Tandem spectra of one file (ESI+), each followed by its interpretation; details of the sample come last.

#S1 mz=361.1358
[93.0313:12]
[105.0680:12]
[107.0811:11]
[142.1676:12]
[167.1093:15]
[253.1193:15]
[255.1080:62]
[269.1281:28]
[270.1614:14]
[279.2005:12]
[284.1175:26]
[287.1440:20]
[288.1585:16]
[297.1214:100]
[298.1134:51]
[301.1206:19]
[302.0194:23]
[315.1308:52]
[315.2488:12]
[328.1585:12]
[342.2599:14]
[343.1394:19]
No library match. Formula: undetermined. Losses from the precursor: CH2O2 to 315.1308, CH2O2 + H2O to 297.1214. RT = 720 s

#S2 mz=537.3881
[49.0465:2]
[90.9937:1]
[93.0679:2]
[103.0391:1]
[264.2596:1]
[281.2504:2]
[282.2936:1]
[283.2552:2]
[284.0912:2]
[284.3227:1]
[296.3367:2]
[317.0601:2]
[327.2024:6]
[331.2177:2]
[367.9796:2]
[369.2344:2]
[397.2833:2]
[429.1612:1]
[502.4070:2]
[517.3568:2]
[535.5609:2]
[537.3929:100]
Ion formula probably C35H53O4+. This scan alone may not settle the call. RT = 691 s

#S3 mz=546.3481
[95.0896:4]
[96.0805:4] [C6H10N+]
[103.0363:4]
[104.1028:48]
[117.0844:5]
[118.0630:5]
[119.0798:4]
[298.3543:7]
[305.1374:7]
[409.3198:14]
[414.2945:8]
[415.2913:8] [C21H45NaO4P+ loss of C5H9NO3]
[429.1742:4]
[434.0698:5]
[455.2498:4]
[461.1949:4]
[485.2616:5]
[487.2798:82] [C23H45NaO7P+ loss of C3H9N]
[488.2845:17]
[511.3930:4]
[531.2607:7]
[546.3506:100] [C26H54NNaO7P+ (precursor)]
Probably LPC 18:0, C26H54NO7P, as [M+Na]+. RT = 705 s

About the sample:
Source: Homo sapiens
MS platform: micrOTOF-Q II
Title: Study on the metabolomics and lipidomics approach of cells infected by SARS-CoV-2 virus
Tags: mass spectrometry, metabolomics, lipidomics, SARS-CoV-2
